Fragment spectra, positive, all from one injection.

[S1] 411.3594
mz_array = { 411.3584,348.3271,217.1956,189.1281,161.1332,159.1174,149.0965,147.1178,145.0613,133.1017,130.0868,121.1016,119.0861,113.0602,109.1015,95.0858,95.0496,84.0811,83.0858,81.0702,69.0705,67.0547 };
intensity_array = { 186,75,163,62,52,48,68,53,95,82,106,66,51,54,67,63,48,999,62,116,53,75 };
ion = ["precursor","C23H42NO+ (loss of CH5NO2)","C16H25+","C13H17O+","C12H17+","C12H15+","C10H13O+","C11H15+","C5H9N2O3+","C10H13+","C6H12NO2+","C9H13+","C9H11+","C6H9O2+","C8H13+","C7H11+","C6H7O+","C5H10N+","C6H11+","C6H9+","C5H9+","C5H7+"]
Result: C24H47N2O3+; most likely C24H46N2O3 as [M+H]+. No structure assigned. Class: Carboxylic acids and derivatives. It comes off at 5.4 min.

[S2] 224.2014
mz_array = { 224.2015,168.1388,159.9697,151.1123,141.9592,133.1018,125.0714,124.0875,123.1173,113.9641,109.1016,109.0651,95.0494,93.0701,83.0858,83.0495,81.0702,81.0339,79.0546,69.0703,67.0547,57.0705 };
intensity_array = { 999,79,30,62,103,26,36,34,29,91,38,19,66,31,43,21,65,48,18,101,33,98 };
ion = ["precursor","C10H18NO+ (loss of C4H8)","","C10H15O+ (loss of C4H11N)","","","","","C9H15+","","C8H13+","C7H9O+","C6H7O+","C7H9+","C6H11+","C5H7O+","C6H9+","C5H5O+","C6H7+","C5H9+","C5H7+","C4H9+"]
Result: Composition C14H26NO+; not identified further. It comes off at 5.2 min.

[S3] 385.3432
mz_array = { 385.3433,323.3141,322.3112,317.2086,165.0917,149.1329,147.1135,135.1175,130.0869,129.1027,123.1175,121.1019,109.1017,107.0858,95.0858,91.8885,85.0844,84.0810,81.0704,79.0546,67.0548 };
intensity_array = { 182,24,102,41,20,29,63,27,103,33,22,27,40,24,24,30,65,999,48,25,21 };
ion = ["precursor","","C21H40NO+ (loss of CH5NO2)","","","","C6H15N2O2+","","C6H12NO2+","","","","","","","","","C5H10N+","C6H9+","",""]
Result: C22H45N2O3+; most likely C22H44N2O3 as [M+H]+. No structure assigned. Class: Carboxylic acids and derivatives. It comes off at 5.2 min.
Chance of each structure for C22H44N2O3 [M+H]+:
2-amino-6-(hexadecanoylamino)hexanoic acid, CCCCCCCCCCCCCCCC(=O)NCCCCC(N)C(=O)O, p=0.18
Lys-C16:0, CCCCCCCCCCCCCCCC(=O)NC(CCCCN)C(=O)O, p=0.12
none of these, p=0.70

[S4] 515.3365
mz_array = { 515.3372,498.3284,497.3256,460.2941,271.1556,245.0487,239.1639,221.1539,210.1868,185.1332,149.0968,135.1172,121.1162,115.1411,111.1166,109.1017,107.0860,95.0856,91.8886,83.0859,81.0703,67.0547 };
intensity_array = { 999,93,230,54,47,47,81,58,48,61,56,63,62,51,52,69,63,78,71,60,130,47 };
ion = ["precursor","","C29H46NaO5+ (loss of H2O)","","C14H23O5+","","","C14H21O2+","","C14H17+","C10H13O+","C10H15+","","","C8H15+","C8H13+","C8H11+","C7H11+","","C6H11+","C6H9+","C5H7+"]
Result: C29H48NaO6+; most likely C29H48O6 as [M+Na]+. No structure assigned. Another ion of the same compound would help confirm this. It comes off at 5.4 min.

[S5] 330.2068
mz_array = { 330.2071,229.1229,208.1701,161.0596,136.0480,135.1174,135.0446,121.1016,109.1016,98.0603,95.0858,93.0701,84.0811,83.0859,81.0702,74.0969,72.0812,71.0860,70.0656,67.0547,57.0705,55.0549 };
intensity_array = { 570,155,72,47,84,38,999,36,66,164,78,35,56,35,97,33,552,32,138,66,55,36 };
ion = ["precursor","C15H17O2+","C13H22NO+","C10H9O2+","","","C8H7O2+","","C8H13+","C5H8NO+","C7H11+","","C5H10N+","","C6H9+","","C4H10N+","","C4H8N+","C5H7+","C4H9+",""]
Result: [M+H]+ of C20H27NO3; best candidate, uncertain: Piperamide-C9:1, O=C(CCCCCCC=Cc1ccc2c(c1)OCO2)N1CCCC1. Class: Benzodioxoles. It comes off at 5.3 min.
Chance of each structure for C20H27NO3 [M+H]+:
Piperamide-C9:1, O=C(CCCCCCC=Cc1ccc2c(c1)OCO2)N1CCCC1, p=0.65
none of these, p=0.35

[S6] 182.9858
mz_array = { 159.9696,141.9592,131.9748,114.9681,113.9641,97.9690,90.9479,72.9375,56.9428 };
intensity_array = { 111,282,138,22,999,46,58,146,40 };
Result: Reads as inorganic or metal-containing ion. It comes off at 5.2 min.

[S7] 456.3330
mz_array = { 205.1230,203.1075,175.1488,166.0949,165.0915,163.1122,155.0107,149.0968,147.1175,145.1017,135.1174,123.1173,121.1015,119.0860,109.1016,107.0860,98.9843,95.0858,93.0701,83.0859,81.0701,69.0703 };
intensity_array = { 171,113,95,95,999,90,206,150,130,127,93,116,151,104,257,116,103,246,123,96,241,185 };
ion = ["C13H17O2+","C13H15O2+","C13H19+","","C10H13O2+","C11H15O+","","C10H13O+","C11H15+","C11H13+","C10H15+","C9H15+","C9H13+","C9H11+","C8H13+","C8H11+","","C7H11+","C7H9+","C6H11+","C6H9+","C5H9+"]
Result: Best ion formula, uncertain: C25H46NO6+. The call may need more than this one scan. It comes off at 5.4 min.

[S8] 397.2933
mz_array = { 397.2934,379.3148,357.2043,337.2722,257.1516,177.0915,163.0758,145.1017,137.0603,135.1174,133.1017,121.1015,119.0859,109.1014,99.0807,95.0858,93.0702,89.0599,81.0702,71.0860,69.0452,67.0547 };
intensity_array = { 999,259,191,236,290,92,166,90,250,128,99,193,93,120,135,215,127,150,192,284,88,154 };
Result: Neutral losses: C2H4O2 to 337.2722. Low-mass fragments fit 145.1017 C11H13+, 137.0603 C8H9O2+, 135.1174 C10H15+, 133.1017 C10H13+, 121.1015 C9H13+, 119.0859 C9H11+, 109.1014 C8H13+, 99.0807 C6H11O+, 95.0858 C7H11+, 93.0702 C7H9+, 89.0599 C4H9O2+, 81.0702 C6H9+, 71.0860 C5H11+, 69.0452 C3H5N2+, 67.0547 C5H7+. Possible markers: 89.0599 (polyethylene glycol unit). It comes off at 5.4 min.

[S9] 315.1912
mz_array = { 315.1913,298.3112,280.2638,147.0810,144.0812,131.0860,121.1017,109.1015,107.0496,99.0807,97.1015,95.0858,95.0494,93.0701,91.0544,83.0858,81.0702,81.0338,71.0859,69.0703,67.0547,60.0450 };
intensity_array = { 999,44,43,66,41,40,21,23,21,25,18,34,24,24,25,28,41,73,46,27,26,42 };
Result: Low-mass fragments fit 144.0812 C10H10N+, 131.0860 C10H11+, 121.1017 C9H13+, 109.1015 C8H13+, 107.0496 C7H7O+, 99.0807 C6H11O+, 97.1015 C7H13+, 95.0858 C7H11+, 95.0494 C6H7O+, 93.0701 C7H9+, 91.0544 C7H7+, 83.0858 C6H11+, 81.0702 C6H9+, 81.0338 C5H5O+, 71.0859 C5H11+, 69.0703 C5H9+, 67.0547 C5H7+, 60.0450 C2H6NO+. Possible markers: 91.0544 (benzyl or tropylium). Candidate ion formulas, none certain: C15H27N2O5+ 0.11. It comes off at 5.5 min.

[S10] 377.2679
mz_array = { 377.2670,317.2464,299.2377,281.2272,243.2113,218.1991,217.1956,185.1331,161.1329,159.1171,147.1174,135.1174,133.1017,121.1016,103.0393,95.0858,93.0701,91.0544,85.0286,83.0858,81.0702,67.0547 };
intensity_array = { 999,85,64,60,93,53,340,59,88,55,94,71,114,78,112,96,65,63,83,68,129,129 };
ion = ["precursor","C19H34NaO2+ (loss of C2H4O2)","C21H31O+ (loss of H7NaO3)","C21H29+ (loss of H9NaO4)","C18H27+","","C16H25+","C14H17+","C12H17+","C12H15+","C11H15+","C10H15+","C10H13+","C9H13+","C4H7O3+","C7H11+","C7H9+","C7H7+","C4H5O2+","C6H11+","C6H9+","C5H7+"]
Result: Best ion formula, uncertain: C21H38NaO4+. It comes off at 5.3 min.

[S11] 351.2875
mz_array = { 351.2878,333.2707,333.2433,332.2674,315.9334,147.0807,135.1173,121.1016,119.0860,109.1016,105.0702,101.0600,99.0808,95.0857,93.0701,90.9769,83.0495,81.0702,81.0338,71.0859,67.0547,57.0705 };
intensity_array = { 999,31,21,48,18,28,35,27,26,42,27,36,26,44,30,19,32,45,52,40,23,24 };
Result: Low-mass fragments fit 135.1173 C10H15+, 121.1016 C9H13+, 119.0860 C9H11+, 109.1016 C8H13+, 105.0702 C8H9+, 101.0600 C5H9O2+, 99.0808 C6H11O+, 95.0857 C7H11+, 93.0701 C7H9+, 83.0495 C5H7O+, 81.0702 C6H9+, 81.0338 C5H5O+, 71.0859 C5H11+, 67.0547 C5H7+, 57.0705 C4H9+. It comes off at 5.2 min.

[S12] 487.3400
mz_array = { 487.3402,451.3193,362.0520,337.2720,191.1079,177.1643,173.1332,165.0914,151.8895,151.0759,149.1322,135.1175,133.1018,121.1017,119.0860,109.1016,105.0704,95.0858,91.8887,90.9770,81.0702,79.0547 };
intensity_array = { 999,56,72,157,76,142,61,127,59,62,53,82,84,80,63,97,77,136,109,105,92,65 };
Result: Neutral losses: 2 H2O to 451.3193. Low-mass fragments fit 173.1332 C13H17+, 135.1175 C10H15+, 133.1018 C10H13+, 121.1017 C9H13+, 119.0860 C9H11+, 109.1016 C8H13+, 105.0704 C8H9+, 95.0858 C7H11+, 81.0702 C6H9+, 79.0547 C6H7+. Candidate ion formulas, none certain: C25H47N2O7+ 0.11. It comes off at 5.4 min.

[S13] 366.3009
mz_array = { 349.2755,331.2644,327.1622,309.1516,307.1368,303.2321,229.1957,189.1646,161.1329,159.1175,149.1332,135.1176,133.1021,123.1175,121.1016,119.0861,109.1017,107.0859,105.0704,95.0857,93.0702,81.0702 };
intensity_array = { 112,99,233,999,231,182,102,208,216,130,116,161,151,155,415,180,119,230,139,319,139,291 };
ion = ["C22H37O3+ (loss of NH3)","C22H35O2+ (loss of H2O + NH3)","","","","C20H31O2+ (loss of C2H9NO)","","C14H21+","C12H17+","C12H15+","C11H17+","C10H15+","C10H13+","C9H15+","C9H13+","C9H11+","C8H13+","C8H11+","C8H9+","C7H11+","C7H9+","C6H9+"]
Result: C22H40NO3+; most likely C22H36O3 as [M+NH4]+. No structure assigned. It comes off at 5.3 min.

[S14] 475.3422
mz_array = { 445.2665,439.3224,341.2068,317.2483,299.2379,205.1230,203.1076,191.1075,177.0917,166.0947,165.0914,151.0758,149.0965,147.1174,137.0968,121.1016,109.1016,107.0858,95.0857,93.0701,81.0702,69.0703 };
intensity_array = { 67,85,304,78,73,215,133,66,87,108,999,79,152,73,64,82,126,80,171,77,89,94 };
ion = ["","C29H43O3+ (loss of 2 H2O)","","C21H33O2+","C21H31O+","C13H17O2+","C13H15O2+","C12H15O2+","C11H13O2+","","C10H13O2+","C9H11O2+","C10H13O+","C11H15+","C9H13O+","C9H13+","C8H13+","C8H11+","C7H11+","C7H9+","C6H9+","C5H9+"]
Result: C29H47O5+; most likely C29H46O5 as [M+H]+. No structure assigned. It comes off at 5.4 min.

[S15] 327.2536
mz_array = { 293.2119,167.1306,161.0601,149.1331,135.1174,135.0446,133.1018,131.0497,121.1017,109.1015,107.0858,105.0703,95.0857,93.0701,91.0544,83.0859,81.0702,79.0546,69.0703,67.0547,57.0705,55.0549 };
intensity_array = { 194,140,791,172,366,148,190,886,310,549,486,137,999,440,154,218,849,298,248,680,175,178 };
ion = ["C18H29O3+ (loss of CH6O)","","","C11H17+","C10H15+","C8H7O2+","C10H13+","C9H7O+","C9H13+","C8H13+","C8H11+","C8H9+","C7H11+","C7H9+","C7H7+","C6H11+","C6H9+","C6H7+","C5H9+","C5H7+","C4H9+","C4H7+"]
Result: C19H35O4+; most likely C19H34O4 as [M+H]+. No structure assigned. It comes off at 5.3 min.

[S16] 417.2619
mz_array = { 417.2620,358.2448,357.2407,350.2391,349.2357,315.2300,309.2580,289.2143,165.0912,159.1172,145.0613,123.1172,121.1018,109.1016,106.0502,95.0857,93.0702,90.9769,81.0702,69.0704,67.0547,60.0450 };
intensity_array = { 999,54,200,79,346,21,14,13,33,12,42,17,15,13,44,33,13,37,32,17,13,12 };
ion = ["precursor","","C21H34NaO3+ (loss of C2H4O2)","","C19H34NaO4+ (loss of C4H4O)","C19H32NaO2+","","","C10H13O2+","","","C9H15+","C9H13+","","","C7H11+","","","C6H9+","C5H9+","",""]
Result: C23H38NaO5+; most likely C23H38O5 as [M+Na]+. No structure assigned. It comes off at 5.2 min.

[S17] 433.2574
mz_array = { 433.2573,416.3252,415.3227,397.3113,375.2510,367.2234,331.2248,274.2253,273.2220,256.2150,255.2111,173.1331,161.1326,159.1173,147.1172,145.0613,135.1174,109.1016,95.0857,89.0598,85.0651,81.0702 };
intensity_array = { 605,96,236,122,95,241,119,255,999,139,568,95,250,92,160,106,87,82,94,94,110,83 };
ion = ["precursor","","","","C21H36NaO4+ (loss of C2H2O2)","","C19H32NaO3+","","C19H29O+","","C19H27+","C13H17+","C12H17+","C12H15+","C11H15+","","C10H15+","C8H13+","C7H11+","","C5H9O+","C6H9+"]
Result: C23H38NaO6+; most likely C23H38O6 as [M+Na]+. No structure assigned. This scan alone may not settle the call. It comes off at 5.4 min.

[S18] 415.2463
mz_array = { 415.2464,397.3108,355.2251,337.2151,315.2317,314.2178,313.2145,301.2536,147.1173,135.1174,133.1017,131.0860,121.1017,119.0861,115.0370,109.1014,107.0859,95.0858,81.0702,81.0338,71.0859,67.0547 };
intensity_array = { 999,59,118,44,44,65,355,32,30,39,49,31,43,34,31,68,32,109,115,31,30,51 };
ion = ["precursor","","C21H32NaO3+ (loss of C2H4O2)","C21H30NaO2+ (loss of C2H6O3)","","","C19H30NaO2+","C21H33O+","C11H15+","C10H15+","C10H13+","C10H11+","C9H13+","C9H11+","C3H8NaO3+","C8H13+","C8H11+","C7H11+","C6H9+","C5H5O+","C5H11+","C5H7+"]
Result: C23H36NaO5+; most likely C23H36O5 as [M+Na]+. No structure assigned. It comes off at 5.4 min.

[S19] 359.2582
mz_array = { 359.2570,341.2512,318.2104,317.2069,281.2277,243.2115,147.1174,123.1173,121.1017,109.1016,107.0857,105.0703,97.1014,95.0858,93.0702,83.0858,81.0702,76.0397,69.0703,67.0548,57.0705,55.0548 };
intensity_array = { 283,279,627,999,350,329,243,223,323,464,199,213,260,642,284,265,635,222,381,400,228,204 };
ion = ["precursor","","","","C21H29+ (loss of C2H6O3)","C18H27+","C11H15+","C9H15+","C9H13+","C8H13+","C8H11+","C8H9+","C7H13+","C7H11+","C7H9+","C6H11+","C6H9+","","C5H9+","C5H7+","C4H9+","C4H7+"]
Result: Best ion formula, uncertain: C23H35O3+. This scan alone may not settle the call. It comes off at 5.4 min.
Chance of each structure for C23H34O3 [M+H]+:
Pregnenolone acetate, CC(=O)OC1CCC2(C)C(=CCC3C2CCC2(C)C(C(C)=O)CCC32)C1, p=0.12
CC(=O)OC1CCC2(C)C(CCC3C2CCC24CCC(=O)C2CCC34)C1, p=0.12
none of these, p=0.76

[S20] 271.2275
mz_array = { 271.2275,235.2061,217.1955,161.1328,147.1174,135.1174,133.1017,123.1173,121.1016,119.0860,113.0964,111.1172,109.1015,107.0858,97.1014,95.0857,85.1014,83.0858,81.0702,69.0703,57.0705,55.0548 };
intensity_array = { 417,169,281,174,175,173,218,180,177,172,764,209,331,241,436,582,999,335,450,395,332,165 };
ion = ["precursor","C16H27O+ (loss of 2 H2O)","C16H25+ (loss of 3 H2O)","","C11H15+","C10H15+","C10H13+","C9H15+","C9H13+","C9H11+","C7H13O+","C8H15+","C8H13+","C8H11+","C7H13+","C7H11+","C6H13+","C6H11+","C6H9+","C5H9+","C4H9+","C4H7+"]
Result: C16H31O3+; most likely C16H30O3 as [M+H]+. No structure assigned. It comes off at 5.5 min.

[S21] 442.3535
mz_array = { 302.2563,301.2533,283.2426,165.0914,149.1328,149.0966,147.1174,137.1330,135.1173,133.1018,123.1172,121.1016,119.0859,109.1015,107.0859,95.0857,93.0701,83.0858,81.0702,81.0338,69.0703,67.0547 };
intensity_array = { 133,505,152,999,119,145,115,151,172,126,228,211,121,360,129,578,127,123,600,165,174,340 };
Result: Candidate ion formulas, none certain: C25H48NO5+ 0.65. Under C25H48NO5+: fragments: 165.0914 C10H13O2+, 149.1328 C11H17+, 149.0966 C10H13O+, 147.1174 C11H15+, 137.1330 C10H17+, 135.1173 C10H15+, 133.1018 C10H13+, 123.1172 C9H15+, 121.1016 C9H13+, 119.0859 C9H11+, 109.1015 C8H13+, 107.0859 C8H11+, 95.0857 C7H11+, 93.0701 C7H9+, 83.0858 C6H11+, 81.0702 C6H9+, 81.0338 C5H5O+, 69.0703 C5H9+, 67.0547 C5H7+. It comes off at 5.5 min.

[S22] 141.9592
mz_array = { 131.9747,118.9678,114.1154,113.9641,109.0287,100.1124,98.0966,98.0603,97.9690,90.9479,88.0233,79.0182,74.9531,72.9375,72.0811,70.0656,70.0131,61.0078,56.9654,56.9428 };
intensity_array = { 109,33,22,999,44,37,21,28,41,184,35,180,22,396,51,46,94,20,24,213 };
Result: Reads as inorganic or metal-containing ion. It comes off at 5.3 min.

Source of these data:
Organism: Homo sapiens
MS platform: Q Exactive
Treatment: omnivore diet
Method: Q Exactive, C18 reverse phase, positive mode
Material form: lyophilized
Extract: methanol-water (1:1)
Material: feces
Title: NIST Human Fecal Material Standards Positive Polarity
